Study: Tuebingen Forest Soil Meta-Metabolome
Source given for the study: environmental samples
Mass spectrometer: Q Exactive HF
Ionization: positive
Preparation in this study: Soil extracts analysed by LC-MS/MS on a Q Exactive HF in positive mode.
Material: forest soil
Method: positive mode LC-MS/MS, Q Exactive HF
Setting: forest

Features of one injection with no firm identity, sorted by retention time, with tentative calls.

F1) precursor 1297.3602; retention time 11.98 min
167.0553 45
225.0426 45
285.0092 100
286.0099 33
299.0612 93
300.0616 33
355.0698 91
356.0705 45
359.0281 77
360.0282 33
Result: Reads as siloxane background ion.

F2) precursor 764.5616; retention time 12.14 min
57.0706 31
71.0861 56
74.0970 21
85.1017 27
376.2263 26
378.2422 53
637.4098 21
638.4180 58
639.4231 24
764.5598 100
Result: Small ions: 85.1017 C6H13+. No confident formula. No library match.

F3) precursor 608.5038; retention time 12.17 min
57.0706 13 C4H9+
64.9779 5
74.0970 100
75.1002 4
191.1788 6 C14H23+
200.9523 5
217.1936 3
281.2955 4
282.2795 9 C18H36NO+
283.2616 3
Result: The ion is C40H66NO3+. A better scan would help confirm this.

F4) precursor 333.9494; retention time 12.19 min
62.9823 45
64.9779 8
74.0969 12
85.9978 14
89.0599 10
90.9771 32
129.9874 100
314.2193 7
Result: Reads as inorganic or metal-containing ion.

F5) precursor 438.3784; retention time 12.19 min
57.0705 25 C4H9+
69.0705 30 C5H9+
71.0861 21 C5H11+
74.0970 51
83.0860 24 C6H11+
89.0602 100
95.0857 21 C7H11+
129.9875 24
133.0859 55
217.7489 25
Result: The ion is C23H52NO6+. Class: Organooxygen compounds. A better scan would help confirm this.

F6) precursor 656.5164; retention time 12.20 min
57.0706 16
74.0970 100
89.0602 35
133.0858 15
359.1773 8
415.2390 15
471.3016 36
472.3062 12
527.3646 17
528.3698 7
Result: Small ions: 89.0602 C4H9O2+. Possible markers: 89.0602 (polyethylene glycol unit). No confident formula. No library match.

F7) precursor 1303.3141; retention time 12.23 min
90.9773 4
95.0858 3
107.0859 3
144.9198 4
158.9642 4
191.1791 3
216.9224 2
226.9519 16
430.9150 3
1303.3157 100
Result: Small ions: 107.0859 C8H11+, 95.0858 C7H11+. No confident formula. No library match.

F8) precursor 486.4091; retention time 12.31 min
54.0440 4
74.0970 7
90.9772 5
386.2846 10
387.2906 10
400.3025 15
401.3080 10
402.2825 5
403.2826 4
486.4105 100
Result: No confident formula. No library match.

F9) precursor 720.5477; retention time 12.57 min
57.0705 17 C4H9+
74.0970 100
385.2289 7
423.2082 13 C26H32O3P+
479.2708 26 C30H40O3P+
480.2749 10
535.3332 70 C34H48O3P+
536.3371 28
591.3963 25 C38H56O3P+
592.3989 13
Result: Ion formula probably C46H75NO3P+.

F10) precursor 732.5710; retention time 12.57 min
57.0706 18 C4H9+
71.0861 29 C5H11+
85.1017 16 C6H13+
226.9513 8
334.2529 11 C24H32N+
472.3933 19 C34H50N+
474.4085 9
606.4303 25 C42H56NO2+
607.4331 14
732.5701 100 C51H74NO2+ (precursor)
Result: Ion formula probably C51H74NO2+.

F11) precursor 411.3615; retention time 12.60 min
57.0706 38 C4H9+
69.0704 39 C5H9+
71.0861 29 C5H11+
81.0704 43 C6H9+
83.0860 28 C6H11+
85.1018 20 C6H13+
95.0860 29 C7H11+
97.1015 24 C7H13+
109.1014 19 C8H13+
411.3620 100 C29H47O+ (precursor)
Result: Ion formula probably C29H47O+.

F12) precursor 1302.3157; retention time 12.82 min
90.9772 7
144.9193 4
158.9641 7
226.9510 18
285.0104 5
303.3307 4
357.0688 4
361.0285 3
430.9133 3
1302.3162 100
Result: No confident formula. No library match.

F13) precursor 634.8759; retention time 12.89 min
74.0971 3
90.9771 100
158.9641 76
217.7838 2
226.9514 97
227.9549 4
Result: Reads as inorganic or metal-containing ion.

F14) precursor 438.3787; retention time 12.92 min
57.0706 29 C4H9+
69.0706 33 C5H9+
71.0862 20 C5H11+
74.0970 44
83.0861 21 C6H11+
89.0602 100
97.1015 19 C7H13+
129.9878 27
133.0860 52
239.1502 20
Result: The ion is C23H52NO6+. Class: Organooxygen compounds. A better scan would help confirm this.

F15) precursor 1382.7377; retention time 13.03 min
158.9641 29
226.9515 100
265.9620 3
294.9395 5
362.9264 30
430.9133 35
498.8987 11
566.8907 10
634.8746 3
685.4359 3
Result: Reads as salt cluster ion (C20O20F30Na11+).

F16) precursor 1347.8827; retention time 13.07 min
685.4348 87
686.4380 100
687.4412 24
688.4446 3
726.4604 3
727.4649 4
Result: The ion is C84H126NaO8P2+. Another ion of the same compound would help confirm this. Much of the strong signal is not assigned to this ion.

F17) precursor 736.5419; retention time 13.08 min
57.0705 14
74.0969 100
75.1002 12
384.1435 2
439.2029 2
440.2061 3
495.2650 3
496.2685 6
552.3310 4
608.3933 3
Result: Small ions: 74.0969 C4H12N+. Candidate ion formulas, none certain: C46H75NO4P+ (score 0.15, explains 47%). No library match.

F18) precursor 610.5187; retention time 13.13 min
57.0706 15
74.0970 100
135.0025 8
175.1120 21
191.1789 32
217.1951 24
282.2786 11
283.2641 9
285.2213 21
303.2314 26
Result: No confident formula. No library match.

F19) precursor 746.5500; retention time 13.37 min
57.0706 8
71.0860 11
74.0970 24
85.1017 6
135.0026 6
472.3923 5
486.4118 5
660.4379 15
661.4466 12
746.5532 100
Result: Small ions: 85.1017 C6H13+, 74.0970 C4H12N+, 71.0860 C5H11+. No confident formula. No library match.

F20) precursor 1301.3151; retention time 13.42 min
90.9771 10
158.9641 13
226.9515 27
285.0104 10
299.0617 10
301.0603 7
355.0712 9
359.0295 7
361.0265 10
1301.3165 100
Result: No confident formula. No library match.

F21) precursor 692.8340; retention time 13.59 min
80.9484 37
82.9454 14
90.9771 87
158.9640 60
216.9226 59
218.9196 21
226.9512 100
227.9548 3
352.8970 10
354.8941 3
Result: Reads as inorganic or metal-containing ion.

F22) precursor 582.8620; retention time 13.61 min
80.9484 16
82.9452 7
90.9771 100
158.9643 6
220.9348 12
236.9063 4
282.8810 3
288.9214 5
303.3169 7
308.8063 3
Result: Reads as inorganic or metal-containing ion.

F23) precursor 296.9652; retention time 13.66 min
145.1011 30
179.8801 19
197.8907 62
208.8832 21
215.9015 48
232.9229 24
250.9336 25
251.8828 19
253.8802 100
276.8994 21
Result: Reads as inorganic or metal-containing ion.

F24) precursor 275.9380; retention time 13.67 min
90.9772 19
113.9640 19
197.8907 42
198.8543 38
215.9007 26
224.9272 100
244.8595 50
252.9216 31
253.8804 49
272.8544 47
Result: Reads as inorganic or metal-containing ion.

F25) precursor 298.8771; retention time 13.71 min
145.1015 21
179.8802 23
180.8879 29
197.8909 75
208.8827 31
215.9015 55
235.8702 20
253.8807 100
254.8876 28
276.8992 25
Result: Reads as inorganic or metal-containing ion.

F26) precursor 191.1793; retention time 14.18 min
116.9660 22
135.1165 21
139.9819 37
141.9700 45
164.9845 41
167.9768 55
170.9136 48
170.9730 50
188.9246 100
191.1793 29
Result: The ion is C14H23+. A better scan would help confirm this. Much of the strong signal is not assigned to this ion.

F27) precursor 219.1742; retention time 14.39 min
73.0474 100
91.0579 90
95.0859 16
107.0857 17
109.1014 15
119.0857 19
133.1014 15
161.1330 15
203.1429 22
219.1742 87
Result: The ion is C15H23O+.

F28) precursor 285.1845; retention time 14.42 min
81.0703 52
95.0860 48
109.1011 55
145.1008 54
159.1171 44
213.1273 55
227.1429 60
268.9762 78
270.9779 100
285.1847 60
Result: Small ions: 109.1011 C8H13+, 95.0860 C7H11+, 81.0703 C6H9+. No confident formula. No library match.

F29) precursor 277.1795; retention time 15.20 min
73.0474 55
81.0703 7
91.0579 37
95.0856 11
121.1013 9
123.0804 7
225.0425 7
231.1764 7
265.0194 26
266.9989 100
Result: Reads as siloxane background ion.

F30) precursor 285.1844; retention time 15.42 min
57.0705 65 C4H9+
69.0704 31 C5H9+
71.0861 33 C5H11+
81.0705 38 C6H9+
145.1011 28
147.0806 33
213.1269 34 C15H17O+ (loss of C4H8O)
268.9744 52
270.9740 100
285.1854 37 C19H25O2+ (precursor)
Result: The ion is C19H25O2+. A better scan would help confirm this.

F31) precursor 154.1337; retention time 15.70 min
55.0549 21 C4H7+ (loss of C4H9N3)
57.0453 91 C2H5N2+ (loss of C6H11N)
57.0706 35 C4H9+ (loss of C4H7N3)
69.0704 27 C5H9+ (loss of C3H7N3)
81.0704 29 C6H9+ (loss of C2H7N3)
98.0715 39 C4H8N3+ (loss of C4H8)
107.0611 24
109.1016 25
113.1075 36 C6H13N2+ (loss of C2H3N)
154.1339 100 C8H16N3+ (precursor)
Result: Ion formula probably C8H16N3+.

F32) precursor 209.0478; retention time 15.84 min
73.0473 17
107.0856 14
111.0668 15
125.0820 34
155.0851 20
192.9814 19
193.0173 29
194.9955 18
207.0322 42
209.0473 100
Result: Small ions: 111.0668 C4H7N4+. No confident formula. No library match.

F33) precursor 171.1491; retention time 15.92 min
55.0549 14 C4H7+
57.0342 35 C3H5O+
72.0450 93 C3H6NO+ (loss of C6H13N)
83.0861 30 C6H11+ (loss of C3H8N2O)
88.0220 13
89.0714 100 C3H9N2O+ (loss of C6H10)
131.0854 25
132.0804 10
146.0809 16
171.1492 69 C9H19N2O+ (precursor)
Result: C9H19N2O+; most likely C9H18N2O as [M+H]+. No structure assigned.

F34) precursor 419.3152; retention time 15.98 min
57.0705 54 C4H9+
63.9481 4
71.0861 100 C5H11+
74.8979 4
85.1017 47 C6H13+
149.0232 73 C8H5O3+
150.0264 11
202.8468 4
217.8194 21
303.3046 5 C22H39+
Result: C26H43O4+; most likely C26H42O4 as [M+H]+. No structure assigned. Class: Benzene and substituted derivatives.
Candidates for C26H42O4 [M+H]+, with the chance of each: Diisononyl phthalate, CC(C)CCCCCCOC(=O)c1ccccc1C(=O)OCCCCCCC(C)C 0.30; Bis(3,5,5-trimethylhexyl) phthalate, CC(CCOC(=O)c1ccccc1C(=O)OCCC(C)CC(C)(C)C)CC(C)(C)C 0.05; bis(2,4-dimethylheptyl) benzene-1,2-dicarboxylate, CCCC(C)CC(C)COC(=O)c1ccccc1C(=O)OCC(C)CC(C)CCC 0.03; not listed 0.62
